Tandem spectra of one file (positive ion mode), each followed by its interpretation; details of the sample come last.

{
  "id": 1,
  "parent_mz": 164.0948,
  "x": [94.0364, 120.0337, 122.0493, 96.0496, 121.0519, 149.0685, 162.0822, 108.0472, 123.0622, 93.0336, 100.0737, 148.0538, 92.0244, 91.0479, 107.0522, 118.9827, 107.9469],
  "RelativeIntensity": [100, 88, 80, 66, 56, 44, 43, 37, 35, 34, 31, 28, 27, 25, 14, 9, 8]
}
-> Ion formula probably C7H10N5+. This scan alone may not settle the call. Some main peaks are unassigned, so the spectrum may be mixed. Retention 3.0 min.

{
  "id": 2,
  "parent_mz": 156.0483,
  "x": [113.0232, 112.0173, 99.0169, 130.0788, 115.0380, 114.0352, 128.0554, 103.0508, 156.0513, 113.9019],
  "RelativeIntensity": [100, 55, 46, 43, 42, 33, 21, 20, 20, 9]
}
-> Ion formula probably C7H10NOS+. Some main peaks are unassigned, so the spectrum may be mixed. Retention 4.7 min.

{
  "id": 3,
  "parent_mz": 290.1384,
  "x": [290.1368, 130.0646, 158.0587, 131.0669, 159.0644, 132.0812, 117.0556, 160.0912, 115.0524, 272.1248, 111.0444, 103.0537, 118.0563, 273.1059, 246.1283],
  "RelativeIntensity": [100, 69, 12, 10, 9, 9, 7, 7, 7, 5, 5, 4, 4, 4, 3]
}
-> C16H20NO4+; most likely C16H19NO4 as [M+H]+. No structure assigned. Confidence 0.84. Retention 4.4 min.
Annotated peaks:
- m/z 103.0537 C8H7+
- m/z 111.0444 C6H7O2+
- m/z 115.0524 C9H7+
- m/z 117.0556 C5H9O3+
- m/z 130.0646 C9H8N+
- m/z 132.0812 C9H10N+
- m/z 158.0587 C10H8NO+
- m/z 159.0644 C7H11O4+
- m/z 272.1248 C16H18NO3+
- m/z 290.1368 C16H20NO4+ precursor

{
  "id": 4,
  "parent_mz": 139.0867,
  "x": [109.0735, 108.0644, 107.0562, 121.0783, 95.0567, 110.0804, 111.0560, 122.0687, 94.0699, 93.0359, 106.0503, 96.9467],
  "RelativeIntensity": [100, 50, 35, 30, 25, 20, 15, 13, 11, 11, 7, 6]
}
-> Ion formula C7H11N2O+; adduct and structure open. This scan alone may not settle the call. Some main peaks are unassigned, so the spectrum may be mixed. Retention 4.5 min.

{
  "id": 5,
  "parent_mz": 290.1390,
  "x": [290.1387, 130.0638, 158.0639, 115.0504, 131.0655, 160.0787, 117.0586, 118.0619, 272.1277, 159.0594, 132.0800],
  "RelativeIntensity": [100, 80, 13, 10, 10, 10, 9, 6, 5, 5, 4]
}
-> C16H20NO4+; most likely C16H19NO4 as [M+H]+. No structure assigned. Confidence 0.88. Retention 4.4 min.
Annotated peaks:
- m/z 130.0638 C9H8N+
- m/z 132.0800 C9H10N+
- m/z 272.1277 C16H18NO3+
- m/z 290.1387 C16H20NO4+ precursor

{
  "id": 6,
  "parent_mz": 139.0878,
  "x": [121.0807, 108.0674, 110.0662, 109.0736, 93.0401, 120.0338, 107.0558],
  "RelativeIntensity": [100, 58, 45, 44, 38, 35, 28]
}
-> Ion formula C7H11N2O+; adduct and structure open. This scan alone may not settle the call. Retention 4.4 min.

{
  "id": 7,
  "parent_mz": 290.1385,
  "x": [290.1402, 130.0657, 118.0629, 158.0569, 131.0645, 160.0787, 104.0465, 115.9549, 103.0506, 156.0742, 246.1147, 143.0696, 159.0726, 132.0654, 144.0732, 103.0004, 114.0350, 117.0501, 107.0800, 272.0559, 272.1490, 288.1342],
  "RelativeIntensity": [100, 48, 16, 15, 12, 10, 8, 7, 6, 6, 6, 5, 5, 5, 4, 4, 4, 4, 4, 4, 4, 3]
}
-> Ion formula probably C16H20NO4+. Confidence 0.60. Retention 4.2 min.
Annotated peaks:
- m/z 103.0004 C3H3O4+
- m/z 118.0629 C8H8N+
- m/z 130.0657 C9H8N+
- m/z 143.0696 C7H11O3+
- m/z 290.1402 C16H20NO4+ precursor

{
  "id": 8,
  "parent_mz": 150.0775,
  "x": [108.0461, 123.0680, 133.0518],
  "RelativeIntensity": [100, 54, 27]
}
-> Ion formula C6H8N5+; adduct and structure open. Retention 2.7 min.

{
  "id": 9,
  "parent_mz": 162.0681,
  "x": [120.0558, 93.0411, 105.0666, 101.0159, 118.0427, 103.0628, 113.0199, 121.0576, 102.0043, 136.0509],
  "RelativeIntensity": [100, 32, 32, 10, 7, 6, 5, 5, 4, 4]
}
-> C8H8N3O+; most likely C8H7N3O as [M+H]+. No structure assigned. This scan alone may not settle the call. Confidence 0.80. Retention 4.2 min.
Annotated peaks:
- m/z 120.0558 C6H6N3+
- m/z 136.0509 C6H6N3O+

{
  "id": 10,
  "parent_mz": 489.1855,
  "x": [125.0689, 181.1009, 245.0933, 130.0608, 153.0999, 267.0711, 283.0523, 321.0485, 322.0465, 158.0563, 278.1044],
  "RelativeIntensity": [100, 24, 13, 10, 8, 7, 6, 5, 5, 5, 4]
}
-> Ion formula probably C20H33N4O6S2+. This scan alone may not settle the call. Confidence 0.75. Retention 3.6 min.
Annotated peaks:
- m/z 125.0689 C6H9N2O+
- m/z 130.0608 C4H8N3O2+
- m/z 153.0999 C8H13N2O+
- m/z 158.0563 C5H8N3O3+
Candidates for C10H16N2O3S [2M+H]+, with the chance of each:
- 30% Cyclo(L-Pro-OMet), C[S+]([O-])CCC1NC(=O)C2CCCN2C1=O
- 70% none of these

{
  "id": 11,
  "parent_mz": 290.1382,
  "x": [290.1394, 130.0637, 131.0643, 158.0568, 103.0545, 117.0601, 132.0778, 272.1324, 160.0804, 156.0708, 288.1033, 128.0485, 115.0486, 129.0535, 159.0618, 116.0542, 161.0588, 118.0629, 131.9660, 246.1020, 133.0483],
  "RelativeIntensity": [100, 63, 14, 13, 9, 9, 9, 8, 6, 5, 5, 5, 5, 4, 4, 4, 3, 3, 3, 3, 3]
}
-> Ion formula probably C16H20NO4+. Confidence 0.60. Retention 4.3 min.
Annotated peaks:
- m/z 103.0545 C8H7+
- m/z 128.0485 C9H6N+
- m/z 129.0535 C6H9O3+
- m/z 130.0637 C9H8N+
- m/z 133.0483 C5H9O4+
- m/z 161.0588 C10H9O2+
- m/z 290.1394 C16H20NO4+ precursor

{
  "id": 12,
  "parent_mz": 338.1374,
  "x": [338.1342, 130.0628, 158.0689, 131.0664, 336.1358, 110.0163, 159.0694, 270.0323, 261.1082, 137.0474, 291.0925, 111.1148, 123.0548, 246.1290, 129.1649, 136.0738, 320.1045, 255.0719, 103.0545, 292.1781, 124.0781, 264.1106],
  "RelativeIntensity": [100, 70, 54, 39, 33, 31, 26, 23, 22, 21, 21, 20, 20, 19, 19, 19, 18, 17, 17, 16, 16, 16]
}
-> By mass alone: 129.1649 C9H21+, 111.1148 C8H15+. Ranked ion formulas (unconfirmed): C16H21FN3O2S+, score 0.21. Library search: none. Retention 4.9 min.

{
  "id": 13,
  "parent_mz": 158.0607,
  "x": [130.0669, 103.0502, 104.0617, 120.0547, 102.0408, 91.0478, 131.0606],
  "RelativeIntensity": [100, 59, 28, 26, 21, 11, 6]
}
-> Ion formula probably C10H8NO+. This ion alone may not settle the call. Retention 4.3 min.

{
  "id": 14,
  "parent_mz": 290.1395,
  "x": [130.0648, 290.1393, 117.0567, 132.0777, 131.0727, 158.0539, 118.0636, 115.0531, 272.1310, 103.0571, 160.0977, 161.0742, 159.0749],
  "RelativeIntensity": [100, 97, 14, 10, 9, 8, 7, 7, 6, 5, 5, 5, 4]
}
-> C16H20NO4+; most likely C16H19NO4 as [M+H]+. No structure assigned. Confidence 0.85. Retention 4.3 min.
Annotated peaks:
- m/z 115.0531 C9H7+
- m/z 118.0636 C8H8N+
- m/z 130.0648 C9H8N+
- m/z 160.0977 C7H14NO3+
- m/z 290.1393 C16H20NO4+ precursor

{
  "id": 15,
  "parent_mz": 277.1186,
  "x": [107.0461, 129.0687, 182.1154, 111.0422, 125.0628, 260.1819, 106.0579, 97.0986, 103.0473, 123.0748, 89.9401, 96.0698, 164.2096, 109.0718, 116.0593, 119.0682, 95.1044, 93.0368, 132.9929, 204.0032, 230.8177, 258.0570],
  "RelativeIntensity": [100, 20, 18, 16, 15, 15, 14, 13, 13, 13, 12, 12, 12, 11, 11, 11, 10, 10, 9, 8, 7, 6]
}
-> [M+H]+ of C14H16N2O4; a weak lead is cyclo(3-Hydroxy-Pro-Tyr), O=C1NC(Cc2ccc(O)cc2)C(=O)N2CC(O)CC12 or something close to it. Class: Carboxylic acids and derivatives. This scan alone may not settle the call. Confidence 0.51. Retention 4.1 min.
Annotated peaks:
- m/z 107.0461 C2H7N2O3+
- m/z 111.0422 C6H7O2+
- m/z 119.0682 C5H11O3+
- m/z 123.0748 C3H11N2O3+
- m/z 129.0687 C10H9+
Candidates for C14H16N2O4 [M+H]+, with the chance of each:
- 35% cyclo(3-Hydroxy-Pro-Tyr), O=C1NC(Cc2ccc(O)cc2)C(=O)N2CC(O)CC12
- 65% none of these

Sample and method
Organism: Bacteria (unidentified marine isolate)
Acquired on: micrOTOF-Q II
Method: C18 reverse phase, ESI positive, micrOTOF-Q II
Material: bacterial culture extract
Extract: ethyl acetate
Insecticidal activity class: C
Medium: A1 liquid medium
Title: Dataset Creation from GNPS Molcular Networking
Tags: Marine, Bacteria
Repository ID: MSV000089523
